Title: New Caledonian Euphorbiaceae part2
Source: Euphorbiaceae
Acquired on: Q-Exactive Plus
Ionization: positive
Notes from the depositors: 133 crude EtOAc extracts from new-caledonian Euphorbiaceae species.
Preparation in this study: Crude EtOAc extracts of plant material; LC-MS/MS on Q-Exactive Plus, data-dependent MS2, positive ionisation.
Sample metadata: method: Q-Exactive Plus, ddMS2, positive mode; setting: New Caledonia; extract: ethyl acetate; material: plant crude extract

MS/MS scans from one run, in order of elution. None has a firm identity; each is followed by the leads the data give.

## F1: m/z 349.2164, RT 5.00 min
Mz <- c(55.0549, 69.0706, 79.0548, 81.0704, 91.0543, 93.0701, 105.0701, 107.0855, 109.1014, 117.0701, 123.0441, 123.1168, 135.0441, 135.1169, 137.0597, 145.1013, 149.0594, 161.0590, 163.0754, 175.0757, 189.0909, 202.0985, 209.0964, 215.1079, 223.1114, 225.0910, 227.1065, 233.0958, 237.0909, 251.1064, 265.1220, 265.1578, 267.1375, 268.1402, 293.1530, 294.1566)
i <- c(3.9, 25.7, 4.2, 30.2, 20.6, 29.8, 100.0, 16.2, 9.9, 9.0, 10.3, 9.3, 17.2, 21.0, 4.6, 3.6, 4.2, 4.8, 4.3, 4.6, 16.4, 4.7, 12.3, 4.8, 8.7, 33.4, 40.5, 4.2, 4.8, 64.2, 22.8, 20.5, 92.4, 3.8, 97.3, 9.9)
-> Small ions: 135.1169 C10H15+, 123.1168 C9H15+, 123.0441 C7H7O2+, 117.0701 C9H9+, 109.1014 C8H13+, 107.0855 C8H11+, 105.0701 C8H9+, 93.0701 C7H9+, 91.0543 C7H7+, 81.0704 C6H9+, 69.0706 C5H9+.

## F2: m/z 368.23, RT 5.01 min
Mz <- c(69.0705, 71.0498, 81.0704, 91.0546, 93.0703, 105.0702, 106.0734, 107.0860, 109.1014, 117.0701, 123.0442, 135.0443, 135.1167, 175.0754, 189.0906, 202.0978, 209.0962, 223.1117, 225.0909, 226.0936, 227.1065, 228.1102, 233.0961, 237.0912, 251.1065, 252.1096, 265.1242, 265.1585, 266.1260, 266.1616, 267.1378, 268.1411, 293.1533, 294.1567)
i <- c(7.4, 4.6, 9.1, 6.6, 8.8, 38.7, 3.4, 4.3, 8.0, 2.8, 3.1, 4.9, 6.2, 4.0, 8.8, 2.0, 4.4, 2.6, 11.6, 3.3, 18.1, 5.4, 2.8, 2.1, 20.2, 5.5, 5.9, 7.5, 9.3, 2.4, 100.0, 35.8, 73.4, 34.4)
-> Likely formula C24H30O3 ([M+H]+, ion C24H31O3+). Class: Stilbenes. The selected precursor is its M+1 isotope peak.

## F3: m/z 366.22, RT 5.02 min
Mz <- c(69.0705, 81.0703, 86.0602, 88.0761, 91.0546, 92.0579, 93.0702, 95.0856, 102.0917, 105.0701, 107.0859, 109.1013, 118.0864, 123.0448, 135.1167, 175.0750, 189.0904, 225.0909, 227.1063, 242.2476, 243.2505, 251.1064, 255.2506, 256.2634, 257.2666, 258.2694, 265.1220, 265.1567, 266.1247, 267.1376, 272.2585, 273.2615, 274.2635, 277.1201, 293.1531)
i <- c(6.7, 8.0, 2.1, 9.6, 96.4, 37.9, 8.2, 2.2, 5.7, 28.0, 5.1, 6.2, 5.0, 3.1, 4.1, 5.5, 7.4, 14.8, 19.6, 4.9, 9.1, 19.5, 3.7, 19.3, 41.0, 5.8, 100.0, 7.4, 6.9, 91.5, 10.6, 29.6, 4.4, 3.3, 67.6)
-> Small ions: 109.1013 C8H13+, 107.0859 C8H11+, 105.0701 C8H9+, 102.0917 C5H12NO+, 93.0702 C7H9+, 91.0546 C7H7+, 88.0761 C4H10NO+, 81.0703 C6H9+, 69.0705 C5H9+.

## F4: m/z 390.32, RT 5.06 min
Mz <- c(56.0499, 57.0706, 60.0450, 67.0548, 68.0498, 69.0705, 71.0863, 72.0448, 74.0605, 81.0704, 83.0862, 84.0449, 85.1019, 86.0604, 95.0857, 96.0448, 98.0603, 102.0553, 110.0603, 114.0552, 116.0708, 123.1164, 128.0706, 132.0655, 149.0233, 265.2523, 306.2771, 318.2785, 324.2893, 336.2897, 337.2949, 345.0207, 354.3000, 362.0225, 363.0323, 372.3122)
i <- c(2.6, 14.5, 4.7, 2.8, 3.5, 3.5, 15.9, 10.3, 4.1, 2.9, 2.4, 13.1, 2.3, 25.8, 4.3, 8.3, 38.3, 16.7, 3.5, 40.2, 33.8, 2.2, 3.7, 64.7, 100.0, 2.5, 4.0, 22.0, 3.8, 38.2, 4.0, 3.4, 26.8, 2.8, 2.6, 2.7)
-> Small ions: 132.0655 C5H10NO3+, 116.0708 C5H10NO2+, 114.0552 C5H8NO2+, 102.0553 C4H8NO2+, 98.0603 C5H8NO+, 96.0448 C5H6NO+, 86.0604 C4H8NO+, 84.0449 C4H6NO+, 72.0448 C3H6NO+, 71.0863 C5H11+, 57.0706 C4H9+.

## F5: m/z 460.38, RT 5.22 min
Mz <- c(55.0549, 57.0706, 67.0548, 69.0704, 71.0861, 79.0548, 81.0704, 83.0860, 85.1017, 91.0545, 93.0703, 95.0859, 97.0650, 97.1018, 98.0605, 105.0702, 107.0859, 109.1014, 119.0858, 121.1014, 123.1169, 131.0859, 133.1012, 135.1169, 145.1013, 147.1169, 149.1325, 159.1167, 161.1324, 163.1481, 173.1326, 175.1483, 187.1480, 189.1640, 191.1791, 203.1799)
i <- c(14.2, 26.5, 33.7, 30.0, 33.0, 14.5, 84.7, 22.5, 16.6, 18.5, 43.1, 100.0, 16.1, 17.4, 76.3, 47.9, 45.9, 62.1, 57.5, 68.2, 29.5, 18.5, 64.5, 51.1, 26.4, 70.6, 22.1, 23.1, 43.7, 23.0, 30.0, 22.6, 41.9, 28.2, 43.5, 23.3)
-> Small ions: 173.1326 C13H17+, 163.1481 C12H19+, 161.1324 C12H17+, 159.1167 C12H15+, 149.1325 C11H17+, 147.1169 C11H15+, 145.1013 C11H13+, 135.1169 C10H15+, 133.1012 C10H13+, 131.0859 C10H11+, 123.1169 C9H15+, 121.1014 C9H13+, 119.0858 C9H11+, 109.1014 C8H13+, 107.0859 C8H11+, 105.0702 C8H9+, 98.0605 C5H8NO+, 97.1018 C7H13+, 97.0650 C6H9O+, 95.0859 C7H11+, 93.0703 C7H9+, 91.0545 C7H7+, 85.1017 C6H13+, 83.0860 C6H11+, 81.0704 C6H9+, 79.0548 C6H7+, 71.0861 C5H11+, 69.0704 C5H9+, 67.0548 C5H7+, 55.0549 C4H7+.

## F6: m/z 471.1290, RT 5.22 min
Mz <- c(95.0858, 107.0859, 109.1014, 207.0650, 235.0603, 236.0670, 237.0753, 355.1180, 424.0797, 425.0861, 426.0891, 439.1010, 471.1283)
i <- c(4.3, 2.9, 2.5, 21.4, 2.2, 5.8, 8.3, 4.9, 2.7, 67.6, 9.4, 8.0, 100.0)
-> Small ions: 95.0858 C7H11+.

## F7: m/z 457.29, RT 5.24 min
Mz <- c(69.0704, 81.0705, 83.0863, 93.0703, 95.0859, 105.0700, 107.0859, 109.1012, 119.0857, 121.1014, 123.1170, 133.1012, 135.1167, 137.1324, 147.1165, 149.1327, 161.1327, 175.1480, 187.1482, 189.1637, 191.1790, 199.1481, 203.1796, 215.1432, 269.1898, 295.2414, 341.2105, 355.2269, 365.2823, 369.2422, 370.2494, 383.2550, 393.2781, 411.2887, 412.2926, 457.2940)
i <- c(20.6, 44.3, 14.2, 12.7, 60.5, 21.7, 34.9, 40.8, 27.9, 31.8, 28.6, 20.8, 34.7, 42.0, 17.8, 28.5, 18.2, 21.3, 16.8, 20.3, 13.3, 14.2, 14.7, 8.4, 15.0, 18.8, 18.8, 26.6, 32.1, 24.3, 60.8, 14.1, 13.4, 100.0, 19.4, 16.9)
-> Small ions: 161.1327 C12H17+, 149.1327 C11H17+, 147.1165 C11H15+, 137.1324 C10H17+, 135.1167 C10H15+, 133.1012 C10H13+, 123.1170 C9H15+, 121.1014 C9H13+, 119.0857 C9H11+, 109.1012 C8H13+, 107.0859 C8H11+, 105.0700 C8H9+, 95.0859 C7H11+, 93.0703 C7H9+, 83.0863 C6H11+, 81.0705 C6H9+, 69.0704 C5H9+.

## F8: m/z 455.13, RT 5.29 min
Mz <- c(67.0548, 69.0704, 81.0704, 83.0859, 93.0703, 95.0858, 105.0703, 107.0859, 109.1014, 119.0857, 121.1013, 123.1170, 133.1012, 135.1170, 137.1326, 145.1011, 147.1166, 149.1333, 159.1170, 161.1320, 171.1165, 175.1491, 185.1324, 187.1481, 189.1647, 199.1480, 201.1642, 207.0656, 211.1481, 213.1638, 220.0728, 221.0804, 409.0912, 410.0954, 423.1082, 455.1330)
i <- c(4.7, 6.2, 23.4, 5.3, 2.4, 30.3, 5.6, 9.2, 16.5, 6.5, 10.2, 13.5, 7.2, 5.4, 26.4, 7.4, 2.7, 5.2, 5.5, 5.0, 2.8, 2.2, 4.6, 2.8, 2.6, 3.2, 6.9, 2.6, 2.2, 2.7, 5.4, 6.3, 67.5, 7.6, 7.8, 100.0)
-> Small ions: 159.1170 C12H15+, 149.1333 C11H17+, 145.1011 C11H13+, 137.1326 C10H17+, 135.1170 C10H15+, 133.1012 C10H13+, 123.1170 C9H15+, 121.1013 C9H13+, 119.0857 C9H11+, 109.1014 C8H13+, 107.0859 C8H11+, 105.0703 C8H9+, 95.0858 C7H11+, 83.0859 C6H11+, 81.0704 C6H9+, 69.0704 C5H9+, 67.0548 C5H7+.

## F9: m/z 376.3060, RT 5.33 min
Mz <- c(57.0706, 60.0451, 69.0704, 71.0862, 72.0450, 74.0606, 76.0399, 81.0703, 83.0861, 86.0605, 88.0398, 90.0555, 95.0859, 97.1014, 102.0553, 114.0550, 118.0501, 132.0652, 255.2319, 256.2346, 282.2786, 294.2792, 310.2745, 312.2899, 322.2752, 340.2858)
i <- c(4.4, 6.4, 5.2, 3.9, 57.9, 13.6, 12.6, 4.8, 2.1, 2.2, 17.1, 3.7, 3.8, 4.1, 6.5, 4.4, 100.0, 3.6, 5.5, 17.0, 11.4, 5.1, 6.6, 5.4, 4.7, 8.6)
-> Small ions: 118.0501 C4H8NO3+, 102.0553 C4H8NO2+, 88.0398 C3H6NO2+, 76.0399 C2H6NO2+, 74.0606 C3H8NO+, 72.0450 C3H6NO+, 69.0704 C5H9+, 60.0451 C2H6NO+.

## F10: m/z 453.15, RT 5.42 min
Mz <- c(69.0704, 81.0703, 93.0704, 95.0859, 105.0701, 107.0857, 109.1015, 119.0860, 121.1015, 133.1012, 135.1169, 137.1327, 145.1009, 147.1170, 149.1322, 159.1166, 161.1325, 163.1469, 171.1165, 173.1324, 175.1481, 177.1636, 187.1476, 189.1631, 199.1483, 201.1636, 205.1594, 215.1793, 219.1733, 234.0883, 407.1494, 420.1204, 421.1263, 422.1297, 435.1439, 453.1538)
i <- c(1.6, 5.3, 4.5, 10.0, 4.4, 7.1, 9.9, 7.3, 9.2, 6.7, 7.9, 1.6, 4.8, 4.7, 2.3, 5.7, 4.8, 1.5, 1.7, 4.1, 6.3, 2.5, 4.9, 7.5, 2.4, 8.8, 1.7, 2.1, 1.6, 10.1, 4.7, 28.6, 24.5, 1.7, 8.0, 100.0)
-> Small ions: 173.1324 C13H17+, 171.1165 C13H15+, 161.1325 C12H17+, 159.1166 C12H15+, 149.1322 C11H17+, 147.1170 C11H15+, 145.1009 C11H13+, 137.1327 C10H17+, 135.1169 C10H15+, 133.1012 C10H13+, 121.1015 C9H13+, 119.0860 C9H11+, 109.1015 C8H13+, 107.0857 C8H11+, 105.0701 C8H9+, 95.0859 C7H11+, 93.0704 C7H9+, 81.0703 C6H9+, 69.0704 C5H9+.

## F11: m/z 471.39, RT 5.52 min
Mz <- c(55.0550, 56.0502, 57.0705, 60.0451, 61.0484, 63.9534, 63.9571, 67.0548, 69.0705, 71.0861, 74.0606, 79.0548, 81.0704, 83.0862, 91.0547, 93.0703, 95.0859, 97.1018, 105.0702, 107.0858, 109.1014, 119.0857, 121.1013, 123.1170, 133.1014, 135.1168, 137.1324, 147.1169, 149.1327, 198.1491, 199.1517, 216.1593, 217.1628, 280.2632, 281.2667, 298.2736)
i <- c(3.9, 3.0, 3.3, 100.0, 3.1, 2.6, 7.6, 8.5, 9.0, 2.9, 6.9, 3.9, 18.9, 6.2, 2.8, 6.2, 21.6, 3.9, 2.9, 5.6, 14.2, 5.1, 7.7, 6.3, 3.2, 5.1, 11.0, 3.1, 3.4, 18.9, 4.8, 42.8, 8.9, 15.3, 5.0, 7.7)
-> Small ions: 137.1324 C10H17+, 135.1168 C10H15+, 123.1170 C9H15+, 121.1013 C9H13+, 119.0857 C9H11+, 109.1014 C8H13+, 107.0858 C8H11+, 95.0859 C7H11+, 93.0703 C7H9+, 83.0862 C6H11+, 81.0704 C6H9+, 74.0606 C3H8NO+, 69.0705 C5H9+, 67.0548 C5H7+, 60.0451 C2H6NO+.

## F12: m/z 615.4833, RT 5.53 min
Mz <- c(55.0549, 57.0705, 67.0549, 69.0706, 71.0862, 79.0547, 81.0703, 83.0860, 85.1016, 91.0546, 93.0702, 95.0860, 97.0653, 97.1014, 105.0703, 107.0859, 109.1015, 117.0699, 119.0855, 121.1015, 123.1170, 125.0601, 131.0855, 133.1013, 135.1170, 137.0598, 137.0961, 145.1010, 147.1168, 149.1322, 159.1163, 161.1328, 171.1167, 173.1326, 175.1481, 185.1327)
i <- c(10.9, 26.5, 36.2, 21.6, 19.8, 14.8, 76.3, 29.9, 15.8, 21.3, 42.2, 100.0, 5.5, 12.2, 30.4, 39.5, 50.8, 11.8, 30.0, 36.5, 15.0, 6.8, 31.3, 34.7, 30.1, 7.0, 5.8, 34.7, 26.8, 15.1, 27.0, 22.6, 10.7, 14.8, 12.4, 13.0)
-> Small ions: 173.1326 C13H17+, 171.1167 C13H15+, 161.1328 C12H17+, 149.1322 C11H17+, 147.1168 C11H15+, 145.1010 C11H13+, 137.0961 C9H13O+, 135.1170 C10H15+, 133.1013 C10H13+, 131.0855 C10H11+, 125.0601 C7H9O2+, 123.1170 C9H15+, 121.1015 C9H13+, 119.0855 C9H11+, 117.0699 C9H9+, 109.1015 C8H13+, 107.0859 C8H11+, 105.0703 C8H9+, 97.1014 C7H13+, 97.0653 C6H9O+, 95.0860 C7H11+, 93.0702 C7H9+, 91.0546 C7H7+, 85.1016 C6H13+, 83.0860 C6H11+, 81.0703 C6H9+, 79.0547 C6H7+, 71.0862 C5H11+, 69.0706 C5H9+, 67.0549 C5H7+, 57.0705 C4H9+, 55.0549 C4H7+.

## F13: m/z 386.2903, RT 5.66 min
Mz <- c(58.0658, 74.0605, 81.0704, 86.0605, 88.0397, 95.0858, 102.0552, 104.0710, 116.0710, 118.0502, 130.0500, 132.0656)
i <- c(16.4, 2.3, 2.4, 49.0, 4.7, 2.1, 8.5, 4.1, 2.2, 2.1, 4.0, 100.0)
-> Small ions: 132.0656 C5H10NO3+, 102.0552 C4H8NO2+, 86.0605 C4H8NO+.

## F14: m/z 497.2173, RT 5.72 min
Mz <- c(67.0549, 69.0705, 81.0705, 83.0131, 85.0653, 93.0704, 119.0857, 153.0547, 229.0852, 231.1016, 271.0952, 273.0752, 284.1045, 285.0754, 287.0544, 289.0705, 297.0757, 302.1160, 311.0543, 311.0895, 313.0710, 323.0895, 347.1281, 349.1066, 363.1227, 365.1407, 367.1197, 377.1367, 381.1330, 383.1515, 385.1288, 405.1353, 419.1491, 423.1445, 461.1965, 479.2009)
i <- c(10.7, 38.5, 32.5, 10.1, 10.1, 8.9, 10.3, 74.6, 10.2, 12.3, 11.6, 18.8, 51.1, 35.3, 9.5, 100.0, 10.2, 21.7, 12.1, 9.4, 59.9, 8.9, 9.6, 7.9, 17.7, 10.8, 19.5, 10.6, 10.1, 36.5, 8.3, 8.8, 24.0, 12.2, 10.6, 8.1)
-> Small ions: 153.0547 C8H9O3+, 119.0857 C9H11+, 93.0704 C7H9+, 85.0653 C5H9O+, 83.0131 C4H3O2+, 81.0705 C6H9+, 69.0705 C5H9+, 67.0549 C5H7+.

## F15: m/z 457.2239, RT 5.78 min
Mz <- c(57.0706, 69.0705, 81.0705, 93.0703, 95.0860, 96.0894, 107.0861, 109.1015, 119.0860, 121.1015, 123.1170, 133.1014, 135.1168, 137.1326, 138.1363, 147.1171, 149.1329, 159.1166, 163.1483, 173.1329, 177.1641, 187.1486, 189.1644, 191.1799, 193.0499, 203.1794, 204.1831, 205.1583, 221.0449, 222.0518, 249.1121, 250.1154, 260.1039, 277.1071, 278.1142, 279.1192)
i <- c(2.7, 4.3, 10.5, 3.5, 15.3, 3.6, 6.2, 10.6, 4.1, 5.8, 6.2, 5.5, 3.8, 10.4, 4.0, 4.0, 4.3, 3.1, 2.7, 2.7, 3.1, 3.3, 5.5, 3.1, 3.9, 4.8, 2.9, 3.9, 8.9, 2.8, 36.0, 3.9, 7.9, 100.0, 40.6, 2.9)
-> Small ions: 137.1326 C10H17+, 133.1014 C10H13+, 123.1170 C9H15+, 121.1015 C9H13+, 109.1015 C8H13+, 107.0861 C8H11+, 95.0860 C7H11+, 81.0705 C6H9+.
